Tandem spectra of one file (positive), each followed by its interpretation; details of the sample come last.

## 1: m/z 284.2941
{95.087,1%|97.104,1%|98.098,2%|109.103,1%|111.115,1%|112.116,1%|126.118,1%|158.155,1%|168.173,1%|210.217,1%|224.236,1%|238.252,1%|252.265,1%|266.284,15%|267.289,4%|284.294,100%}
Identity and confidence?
Ion formula probably C18H38NO+. A better scan would help confirm this. Estimated probability 0.84. RT 510 s.
Fragment ions: 284.294 C18H38NO+ (precursor); 266.284 C18H36N+ (loss of H2O); 238.252 C16H32N+ (loss of C2H6O); 158.155 C9H20NO+; 95.087 C7H11+

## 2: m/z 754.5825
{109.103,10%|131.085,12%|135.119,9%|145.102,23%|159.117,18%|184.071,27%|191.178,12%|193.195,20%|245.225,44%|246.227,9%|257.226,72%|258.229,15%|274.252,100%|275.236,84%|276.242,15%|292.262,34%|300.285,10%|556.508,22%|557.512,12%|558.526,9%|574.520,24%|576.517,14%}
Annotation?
Likely formula C43H79NO9 ([M+H]+, ion C43H80NO9+). Class: Sphingolipids. Estimated probability 0.98. RT 510 s.
Fragment ions: 576.517 C40H66NO+; 574.520 C37H68NO3+; 558.526 C37H68NO2+; 556.508 C37H66NO2+; 275.236 C19H31O+; 274.252 C19H32N+; 257.226 C19H29+; 193.195 C14H25+; 159.117 C12H15+; 145.102 C11H13+; 131.085 C10H11+

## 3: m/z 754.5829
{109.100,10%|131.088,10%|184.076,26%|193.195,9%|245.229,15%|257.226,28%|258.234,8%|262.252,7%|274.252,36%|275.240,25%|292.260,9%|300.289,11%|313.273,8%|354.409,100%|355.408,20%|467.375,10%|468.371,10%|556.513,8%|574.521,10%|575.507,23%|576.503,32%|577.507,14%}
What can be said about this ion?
Likely the lipid HexCer 37:3;O3 (C43H79NO9, [M+H]+). Estimated probability 0.71. RT 512 s.
Fragment ions: 576.503 C36H66NO4+; 574.521 C37H68NO3+; 556.513 C37H66NO2+; 468.371 C27H50NO5+; 467.375 C28H51O5+; 354.409 C24H52N+; 313.273 C19H37O3+; 300.289 C18H38NO2+; 274.252 C19H32N+; 262.252 C18H32N+; 257.226 C19H29+; 193.195 C14H25+; 184.076 C12H10NO+

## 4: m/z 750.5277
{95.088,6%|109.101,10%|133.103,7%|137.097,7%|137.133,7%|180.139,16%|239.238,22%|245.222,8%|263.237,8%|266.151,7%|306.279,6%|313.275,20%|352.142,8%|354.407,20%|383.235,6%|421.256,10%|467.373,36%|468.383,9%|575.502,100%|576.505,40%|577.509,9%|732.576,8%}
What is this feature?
Ion formula probably C39H77NO10P+. RT 513 s.
Fragment ions: 575.502 C37H67O4+; 468.383 C24H55NO5P+; 467.373 C28H51O5+; 383.235 C21H36O4P+; 313.275 C19H37O3+; 306.279 C20H36NO+; 266.151 C11H25NO4P+; 263.237 C18H31O+; 239.238 C16H31O+; 180.139 C11H18NO+; 137.133 C10H17+; 137.097 C9H13O+; 109.101 C8H13+

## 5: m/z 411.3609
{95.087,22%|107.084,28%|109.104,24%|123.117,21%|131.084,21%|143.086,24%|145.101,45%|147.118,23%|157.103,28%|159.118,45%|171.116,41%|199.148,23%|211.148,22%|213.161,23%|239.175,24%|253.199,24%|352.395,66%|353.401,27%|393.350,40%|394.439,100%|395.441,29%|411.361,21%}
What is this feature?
Ion formula probably C29H47O+. This ion alone may not settle the call. Some main peaks are unassigned, so the spectrum may be mixed. RT 522 s.

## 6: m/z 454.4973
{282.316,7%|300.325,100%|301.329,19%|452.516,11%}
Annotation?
Ion formula probably C30H64NO+. Estimated probability 0.81. RT 529 s.
Fragment ions: 300.325 C19H42NO+; 282.316 C19H40N+

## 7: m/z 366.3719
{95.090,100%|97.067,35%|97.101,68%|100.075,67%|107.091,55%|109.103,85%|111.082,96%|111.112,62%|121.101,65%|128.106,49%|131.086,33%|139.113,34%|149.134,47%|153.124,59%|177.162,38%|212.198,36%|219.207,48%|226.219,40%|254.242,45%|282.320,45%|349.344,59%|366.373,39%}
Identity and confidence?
Ion formula probably C24H48NO+. Some main peaks are unassigned, so the spectrum may be mixed. RT 536 s.

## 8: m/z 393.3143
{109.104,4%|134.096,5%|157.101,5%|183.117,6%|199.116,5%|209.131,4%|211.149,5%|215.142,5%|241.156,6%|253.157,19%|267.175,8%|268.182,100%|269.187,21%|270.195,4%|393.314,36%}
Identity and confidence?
Ion formula probably C28H41O+. A better scan would help confirm this. Estimated probability 0.77. RT 540 s.
Fragment ions: 393.314 C28H41O+ (precursor); 268.182 C19H24O+•; 267.175 C19H23O+; 215.142 C15H19O+; 211.149 C16H19+; 183.117 C14H15+; 157.101 C12H13+
Chance of each structure: 1alpha,25-dihydroxyvitamin D2, C=C1C(=CC=C2CCCC3(C)C2CCC3C(C)C=CC(C)C(C)(C)O)CC(O)CC1O as [M+H-2H2O]+: 0.16; ergosta-7,9(11),22-trien-3beta,5beta,6beta-triol, CC(C)C(C)C=CC(C)C1CCC2C3=CC(O)C4(O)CC(O)CCC4(C)C3=CCC21C as [M+H-2H2O]+: 0.05; C=C(C=CC(C)C1CCC2C3=CC=C4CCCCC4(C)C3CCC21C)C(C)C=O as [M+H]+: 0.04; not listed: 0.75

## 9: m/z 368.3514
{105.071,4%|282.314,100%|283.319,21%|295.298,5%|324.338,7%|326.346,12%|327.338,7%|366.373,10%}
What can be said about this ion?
Ion formula probably C23H46NO2+. A better scan would help confirm this. RT 544 s.

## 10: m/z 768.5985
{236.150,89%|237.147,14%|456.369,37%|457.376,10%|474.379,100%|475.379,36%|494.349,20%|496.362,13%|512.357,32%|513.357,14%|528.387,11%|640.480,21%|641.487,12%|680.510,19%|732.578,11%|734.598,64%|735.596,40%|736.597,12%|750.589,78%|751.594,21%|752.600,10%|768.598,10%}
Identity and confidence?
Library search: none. No confident formula. Losses from the precursor: H2O to 750.589, 2 H2O to 732.578. RT 545 s.

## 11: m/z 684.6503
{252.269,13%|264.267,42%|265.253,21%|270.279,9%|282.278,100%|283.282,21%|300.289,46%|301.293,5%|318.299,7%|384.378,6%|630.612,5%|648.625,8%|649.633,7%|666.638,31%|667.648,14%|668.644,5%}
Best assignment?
Ion formula probably C42H86NO5+. A better scan would help confirm this. RT 551 s.

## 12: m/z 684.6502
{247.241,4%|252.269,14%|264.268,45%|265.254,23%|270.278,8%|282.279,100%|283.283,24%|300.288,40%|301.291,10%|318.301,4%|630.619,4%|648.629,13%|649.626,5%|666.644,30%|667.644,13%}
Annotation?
Tentatively the lipid Cer 42:0;O4 (C42H85NO5, [M+H]+). Estimated probability 0.53. RT 553 s.
Fragment ions: 666.644 C42H84NO4+ (loss of H2O); 648.629 C42H82NO3+ (loss of 2 H2O); 630.619 C42H80NO2+ (loss of 3 H2O); 318.301 C18H40NO3+; 282.279 C18H36NO+; 270.278 C17H36NO+; 265.254 C18H33O+; 264.268 C18H34N+; 252.269 C17H34N+

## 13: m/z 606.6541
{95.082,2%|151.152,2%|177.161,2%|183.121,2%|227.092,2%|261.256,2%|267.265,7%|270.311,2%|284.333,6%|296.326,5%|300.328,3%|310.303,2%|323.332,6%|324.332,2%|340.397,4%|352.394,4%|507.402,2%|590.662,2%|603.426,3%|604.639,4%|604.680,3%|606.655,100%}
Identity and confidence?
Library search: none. No confident formula. RT 557 s.

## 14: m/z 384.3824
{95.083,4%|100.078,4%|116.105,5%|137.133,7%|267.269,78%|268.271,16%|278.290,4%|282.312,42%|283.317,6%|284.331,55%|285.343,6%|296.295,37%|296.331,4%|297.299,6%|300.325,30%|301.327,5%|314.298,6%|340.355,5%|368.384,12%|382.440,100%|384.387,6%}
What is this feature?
Ion formula probably C24H50NO2+. A better scan would help confirm this. RT 558 s.

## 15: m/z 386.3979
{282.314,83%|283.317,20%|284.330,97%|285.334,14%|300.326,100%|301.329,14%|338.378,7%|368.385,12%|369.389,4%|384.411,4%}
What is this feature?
Ion formula probably C24H52NO2+. This ion alone may not settle the call. RT 559 s.

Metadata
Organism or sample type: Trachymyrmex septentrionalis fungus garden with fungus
Instrument: maXis
Method: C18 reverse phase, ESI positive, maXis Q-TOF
Extract: dichloromethane-methanol 2:1
Material: fungus garden
Strain: JKS1884
Title: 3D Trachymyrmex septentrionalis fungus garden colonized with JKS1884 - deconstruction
